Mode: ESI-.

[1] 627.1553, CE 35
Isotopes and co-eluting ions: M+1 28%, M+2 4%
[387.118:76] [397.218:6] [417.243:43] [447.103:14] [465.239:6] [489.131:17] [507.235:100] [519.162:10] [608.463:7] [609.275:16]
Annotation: Best ion formula, uncertain: C27H31O17-. A better scan would help confirm this. Some main peaks are unassigned, so the spectrum may be mixed. Eluted at 31.7 min.

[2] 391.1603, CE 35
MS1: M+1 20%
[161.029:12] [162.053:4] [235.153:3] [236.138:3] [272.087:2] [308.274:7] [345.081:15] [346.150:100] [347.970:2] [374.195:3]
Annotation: Best ion formula, uncertain: C17H27O10-. A better scan would help confirm this. Some main peaks are unassigned, so the spectrum may be mixed. Eluted at 31.8 min.

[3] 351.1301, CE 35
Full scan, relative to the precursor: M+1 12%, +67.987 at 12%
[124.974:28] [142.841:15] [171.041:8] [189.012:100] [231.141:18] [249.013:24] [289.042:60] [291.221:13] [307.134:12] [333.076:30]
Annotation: Best ion formula, uncertain: C14H23O10-. A better scan would help confirm this. Some main peaks are unassigned, so the spectrum may be mixed. Eluted at 31.8 min.

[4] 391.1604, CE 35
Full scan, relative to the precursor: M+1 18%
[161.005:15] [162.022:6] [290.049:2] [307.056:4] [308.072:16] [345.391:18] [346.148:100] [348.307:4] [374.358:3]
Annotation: Best ion formula, uncertain: C17H27O10-. A better scan would help confirm this. Some main peaks are unassigned, so the spectrum may be mixed. Eluted at 31.8 min.

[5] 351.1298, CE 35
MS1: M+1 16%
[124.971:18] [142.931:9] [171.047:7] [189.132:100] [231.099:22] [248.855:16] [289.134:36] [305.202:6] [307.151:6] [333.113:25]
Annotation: Best ion formula, uncertain: C14H23O10-. A better scan would help confirm this. Some main peaks are unassigned, so the spectrum may be mixed. Eluted at 31.8 min.

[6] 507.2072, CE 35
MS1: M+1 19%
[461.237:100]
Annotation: Best ion formula, uncertain: C22H35O13-. This ion alone may not settle the call. Some main peaks are unassigned, so the spectrum may be mixed. Eluted at 31.9 min.

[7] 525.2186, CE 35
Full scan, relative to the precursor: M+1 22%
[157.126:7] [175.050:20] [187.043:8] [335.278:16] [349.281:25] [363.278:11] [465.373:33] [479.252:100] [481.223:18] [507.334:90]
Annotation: Best ion formula, uncertain: C22H37O14-. A better scan would help confirm this. Some main peaks are unassigned, so the spectrum may be mixed. Eluted at 32.0 min.

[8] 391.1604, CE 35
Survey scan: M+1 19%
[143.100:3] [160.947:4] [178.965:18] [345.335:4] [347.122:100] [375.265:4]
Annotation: Best ion formula, uncertain: C17H27O10-. A better scan would help confirm this. Some main peaks are unassigned, so the spectrum may be mixed. Eluted at 32.0 min.

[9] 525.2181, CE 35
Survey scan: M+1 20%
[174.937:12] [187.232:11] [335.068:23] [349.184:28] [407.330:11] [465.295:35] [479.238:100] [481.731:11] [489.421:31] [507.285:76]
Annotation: Best ion formula, uncertain: C22H37O14-. A better scan would help confirm this. Some main peaks are unassigned, so the spectrum may be mixed. Eluted at 32.0 min.

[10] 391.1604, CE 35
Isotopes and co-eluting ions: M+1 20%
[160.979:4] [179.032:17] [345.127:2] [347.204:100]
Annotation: Best ion formula, uncertain: C17H27O10-. A better scan would help confirm this. Some main peaks are unassigned, so the spectrum may be mixed. Eluted at 32.0 min.

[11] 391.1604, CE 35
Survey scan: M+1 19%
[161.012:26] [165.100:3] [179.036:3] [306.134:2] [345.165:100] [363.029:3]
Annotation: Best ion formula, uncertain: C17H27O10-. A better scan would help confirm this. Some main peaks are unassigned, so the spectrum may be mixed. Eluted at 32.1 min.

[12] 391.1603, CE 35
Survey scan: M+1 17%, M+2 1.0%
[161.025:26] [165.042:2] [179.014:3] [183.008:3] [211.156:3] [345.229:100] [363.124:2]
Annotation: Best ion formula, uncertain: C17H27O10-. A better scan would help confirm this. Some main peaks are unassigned, so the spectrum may be mixed. Eluted at 32.1 min.

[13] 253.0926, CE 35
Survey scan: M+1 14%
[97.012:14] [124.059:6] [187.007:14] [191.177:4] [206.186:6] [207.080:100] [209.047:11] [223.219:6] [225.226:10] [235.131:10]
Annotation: Best ion formula, uncertain: C9H17O8-. A better scan would help confirm this. Some main peaks are unassigned, so the spectrum may be mixed. Eluted at 32.2 min.

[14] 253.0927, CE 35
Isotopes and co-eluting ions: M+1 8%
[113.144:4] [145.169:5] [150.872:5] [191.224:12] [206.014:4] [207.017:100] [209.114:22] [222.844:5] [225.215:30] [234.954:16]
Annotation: Best ion formula, uncertain: C9H17O8-. A better scan would help confirm this. Some main peaks are unassigned, so the spectrum may be mixed. Eluted at 32.2 min.

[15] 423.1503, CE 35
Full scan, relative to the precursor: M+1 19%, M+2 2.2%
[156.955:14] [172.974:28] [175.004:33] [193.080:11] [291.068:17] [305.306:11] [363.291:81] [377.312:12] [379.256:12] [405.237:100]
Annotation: The ion is C17H27O12-. A better scan would help confirm this. Some main peaks are unassigned, so the spectrum may be mixed. Eluted at 32.3 min.

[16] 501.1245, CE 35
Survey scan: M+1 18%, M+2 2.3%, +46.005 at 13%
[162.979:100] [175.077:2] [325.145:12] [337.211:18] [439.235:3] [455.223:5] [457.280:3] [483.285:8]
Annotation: The ion is C21H25O14-. A better scan would help confirm this. Some main peaks are unassigned, so the spectrum may be mixed. Eluted at 32.3 min.

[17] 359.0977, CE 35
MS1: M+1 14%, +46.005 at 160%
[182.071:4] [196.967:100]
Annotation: The ion is C15H19O10-. A better scan would help confirm this. Some main peaks are unassigned, so the spectrum may be mixed. Eluted at 32.3 min.

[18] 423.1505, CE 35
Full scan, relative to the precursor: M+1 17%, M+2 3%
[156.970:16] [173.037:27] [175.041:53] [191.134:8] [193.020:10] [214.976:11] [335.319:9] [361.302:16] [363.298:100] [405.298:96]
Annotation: The ion is C17H27O12-. A better scan would help confirm this. Some main peaks are unassigned, so the spectrum may be mixed. Eluted at 32.3 min.

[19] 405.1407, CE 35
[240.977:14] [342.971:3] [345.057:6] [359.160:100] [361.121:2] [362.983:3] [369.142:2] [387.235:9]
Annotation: Best ion formula, uncertain: C17H25O11-. This ion alone may not settle the call. Some main peaks are unassigned, so the spectrum may be mixed. The spectrum may be mixed. Eluted at 32.4 min.

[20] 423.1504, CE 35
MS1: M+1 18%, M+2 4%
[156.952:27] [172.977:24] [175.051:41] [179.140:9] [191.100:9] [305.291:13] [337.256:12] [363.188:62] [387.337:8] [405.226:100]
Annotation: The ion is C17H27O12-. A better scan would help confirm this. Some main peaks are unassigned, so the spectrum may be mixed. Eluted at 32.4 min.

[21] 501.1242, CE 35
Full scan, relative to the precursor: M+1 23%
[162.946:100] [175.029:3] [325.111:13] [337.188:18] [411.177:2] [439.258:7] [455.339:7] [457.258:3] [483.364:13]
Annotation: The ion is C21H25O14-. A better scan would help confirm this. Some main peaks are unassigned, so the spectrum may be mixed. Eluted at 32.4 min.

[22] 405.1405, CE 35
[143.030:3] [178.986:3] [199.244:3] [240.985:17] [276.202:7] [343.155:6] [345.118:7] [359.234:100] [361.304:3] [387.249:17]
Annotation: Best ion formula, uncertain: C17H25O11-. This ion alone may not settle the call. Some main peaks are unassigned, so the spectrum may be mixed. The spectrum may be mixed. Eluted at 32.5 min.

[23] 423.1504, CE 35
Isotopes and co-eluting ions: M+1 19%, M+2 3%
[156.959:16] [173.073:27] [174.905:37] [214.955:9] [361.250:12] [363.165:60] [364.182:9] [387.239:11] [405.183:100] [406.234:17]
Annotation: The ion is C17H27O12-. A better scan would help confirm this. Some main peaks are unassigned, so the spectrum may be mixed. Eluted at 32.5 min.

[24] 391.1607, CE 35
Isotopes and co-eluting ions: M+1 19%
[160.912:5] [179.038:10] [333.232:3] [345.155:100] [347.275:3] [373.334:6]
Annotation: Best ion formula, uncertain: C17H27O10-. Confidence 0.85. Eluted at 32.5 min.
Peaks:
  345.155 = C16H25O8- (loss of CH2O2)

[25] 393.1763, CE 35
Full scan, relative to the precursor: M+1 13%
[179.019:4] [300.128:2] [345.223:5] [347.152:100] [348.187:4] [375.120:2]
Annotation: The ion is C17H29O10-. A better scan would help confirm this. Some main peaks are unassigned, so the spectrum may be mixed. Eluted at 32.6 min.

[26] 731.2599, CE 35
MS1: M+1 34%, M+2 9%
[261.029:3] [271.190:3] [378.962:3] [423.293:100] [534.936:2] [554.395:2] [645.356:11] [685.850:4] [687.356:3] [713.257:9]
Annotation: Formula candidates: C34H43N4O12S- (score 0.11, explains 44%). Eluted at 32.6 min.

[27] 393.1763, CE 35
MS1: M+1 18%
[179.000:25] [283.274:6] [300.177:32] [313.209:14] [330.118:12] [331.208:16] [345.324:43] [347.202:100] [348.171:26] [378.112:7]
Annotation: Best ion formula, uncertain: C17H29O10-. A better scan would help confirm this. Some main peaks are unassigned, so the spectrum may be mixed. Eluted at 32.9 min.

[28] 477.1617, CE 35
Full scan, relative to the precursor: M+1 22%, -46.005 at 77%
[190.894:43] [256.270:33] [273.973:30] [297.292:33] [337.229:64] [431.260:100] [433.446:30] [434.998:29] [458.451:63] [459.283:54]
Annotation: Best ion formula, uncertain: C20H29O13-. This ion alone may not settle the call. Some main peaks are unassigned, so the spectrum may be mixed. Eluted at 33.0 min.

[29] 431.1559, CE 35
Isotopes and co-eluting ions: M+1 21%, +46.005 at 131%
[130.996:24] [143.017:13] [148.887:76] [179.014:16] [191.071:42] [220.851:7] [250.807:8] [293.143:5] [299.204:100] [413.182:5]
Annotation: The ion is C19H27O11-. A better scan would help confirm this. Some main peaks are unassigned, so the spectrum may be mixed. Eluted at 33.0 min.

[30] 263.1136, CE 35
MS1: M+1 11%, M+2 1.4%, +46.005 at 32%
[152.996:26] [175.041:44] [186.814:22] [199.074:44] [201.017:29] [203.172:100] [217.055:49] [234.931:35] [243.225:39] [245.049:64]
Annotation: Best ion formula, uncertain: C11H19O7-. A better scan would help confirm this. Some main peaks are unassigned, so the spectrum may be mixed. Eluted at 33.1 min.

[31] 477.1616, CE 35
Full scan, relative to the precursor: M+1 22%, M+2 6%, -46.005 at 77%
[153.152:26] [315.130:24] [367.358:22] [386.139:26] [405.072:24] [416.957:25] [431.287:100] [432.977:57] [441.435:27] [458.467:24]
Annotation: Best ion formula, uncertain: C20H29O13-. This ion alone may not settle the call. Some main peaks are unassigned, so the spectrum may be mixed. Eluted at 33.1 min.

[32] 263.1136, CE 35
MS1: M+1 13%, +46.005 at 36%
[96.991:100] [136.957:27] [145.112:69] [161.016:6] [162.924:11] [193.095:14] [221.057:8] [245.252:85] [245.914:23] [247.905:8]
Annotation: Best ion formula, uncertain: C11H19O7-. A better scan would help confirm this. Some main peaks are unassigned, so the spectrum may be mixed. Eluted at 33.2 min.

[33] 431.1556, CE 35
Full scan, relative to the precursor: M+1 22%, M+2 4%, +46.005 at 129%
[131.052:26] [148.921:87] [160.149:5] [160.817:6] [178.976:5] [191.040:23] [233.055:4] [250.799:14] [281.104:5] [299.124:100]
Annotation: The ion is C19H27O11-. A better scan would help confirm this. Some main peaks are unassigned, so the spectrum may be mixed. Eluted at 33.2 min.

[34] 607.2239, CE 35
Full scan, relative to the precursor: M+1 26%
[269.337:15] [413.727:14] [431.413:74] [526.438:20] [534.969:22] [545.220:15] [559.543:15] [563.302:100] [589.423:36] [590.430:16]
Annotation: Best ion formula, uncertain: C26H39O16-. Some main peaks are unassigned, so the spectrum may be mixed. Eluted at 33.2 min.

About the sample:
Listed for the study as a whole: Petroselinum crispum, blank sample
Mass spectrometer: LTQ-FT (Thermo Fisher Scientific)
This injection: organism: Petroselinum crispum; treatment: cultivation shelf grown; cultivar: Paramount; tissue: shoot
Data set: LC-MS analysis of parsley
Accession: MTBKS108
